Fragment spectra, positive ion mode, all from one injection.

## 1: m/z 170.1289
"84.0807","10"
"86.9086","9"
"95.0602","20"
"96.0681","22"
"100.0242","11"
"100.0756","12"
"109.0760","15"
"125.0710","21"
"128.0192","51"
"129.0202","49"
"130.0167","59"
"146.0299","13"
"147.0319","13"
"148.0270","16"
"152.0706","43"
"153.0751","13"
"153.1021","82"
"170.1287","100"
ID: Likely formula C8H15N3O ([M+H]+, ion C8H16N3O+). Retention 14 s.

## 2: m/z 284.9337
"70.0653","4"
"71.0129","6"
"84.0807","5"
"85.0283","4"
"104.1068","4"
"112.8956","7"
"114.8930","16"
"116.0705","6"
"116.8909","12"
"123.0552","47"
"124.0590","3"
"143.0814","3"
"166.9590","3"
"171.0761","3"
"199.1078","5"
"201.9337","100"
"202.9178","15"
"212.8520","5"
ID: Fragments with one fitting formula: 84.0807 C5H10N+, 71.0129 C3H3O2+. Retention 15 s.

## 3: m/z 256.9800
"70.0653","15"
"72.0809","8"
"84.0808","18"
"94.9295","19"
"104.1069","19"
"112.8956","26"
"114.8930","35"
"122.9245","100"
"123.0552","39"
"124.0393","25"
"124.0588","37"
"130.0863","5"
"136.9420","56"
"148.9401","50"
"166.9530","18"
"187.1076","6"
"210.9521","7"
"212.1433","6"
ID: Not annotated. Retention 15 s.

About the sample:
Organism or sample type: Homo sapiens
MS platform: Q Exactive
Preparation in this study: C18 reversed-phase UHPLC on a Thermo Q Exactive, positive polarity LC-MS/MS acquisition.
Material: feces
Method: C18 RP-UHPLC, positive mode, Q Exactive
Dataset: ONR HumanStudy
